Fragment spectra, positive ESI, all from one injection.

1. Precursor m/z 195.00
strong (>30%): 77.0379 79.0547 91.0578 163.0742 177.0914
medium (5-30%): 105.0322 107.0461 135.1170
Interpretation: No annotation. tR 8.1 min.

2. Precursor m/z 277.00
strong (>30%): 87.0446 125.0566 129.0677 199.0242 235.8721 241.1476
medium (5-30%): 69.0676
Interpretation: Reads as inorganic or metal-containing ion. This scan alone may not settle the call. Estimated probability 0.78. tR 8.1 min.

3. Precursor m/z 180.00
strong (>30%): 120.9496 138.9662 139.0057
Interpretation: Reads as inorganic or metal-containing ion. This scan alone may not settle the call. Estimated probability 0.78. tR 8.1 min.

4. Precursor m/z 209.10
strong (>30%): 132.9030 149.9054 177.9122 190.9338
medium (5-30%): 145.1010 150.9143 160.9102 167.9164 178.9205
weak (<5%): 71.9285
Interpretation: Reads as inorganic or metal-containing ion. Estimated probability 0.80. The spectrum may be mixed. tR 8.2 min.

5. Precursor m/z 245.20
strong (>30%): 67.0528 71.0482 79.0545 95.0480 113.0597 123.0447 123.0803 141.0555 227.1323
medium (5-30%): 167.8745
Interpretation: Reads as inorganic or metal-containing ion. This scan alone may not settle the call. Estimated probability 0.78. tR 8.2 min.

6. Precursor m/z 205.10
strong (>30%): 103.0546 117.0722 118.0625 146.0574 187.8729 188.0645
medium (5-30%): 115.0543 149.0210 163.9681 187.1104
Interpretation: Possibly a dimer of the ion at 103.0546. Low-mass fragments fit 115.0543 C9H7+, 103.0546 C8H7+. tR 8.1 min.

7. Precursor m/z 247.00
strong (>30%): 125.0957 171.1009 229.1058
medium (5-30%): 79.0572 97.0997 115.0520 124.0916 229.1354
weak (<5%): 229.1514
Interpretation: Reads as inorganic or metal-containing ion. This scan alone may not settle the call. Estimated probability 0.78. tR 8.2 min.

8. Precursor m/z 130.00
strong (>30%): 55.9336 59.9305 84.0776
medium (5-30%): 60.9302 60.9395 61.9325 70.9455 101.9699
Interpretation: Reads as inorganic or metal-containing ion. This scan alone may not settle the call. Estimated probability 0.78. tR 8.1 min.

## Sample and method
Sample origin: Mus musculus
MS platform: ABI Sciex 5600 TripleTOF
Run details: material: serum; genotype: Ahr heterozygous (Ahr+/-); treatment: none (chow diet)
Data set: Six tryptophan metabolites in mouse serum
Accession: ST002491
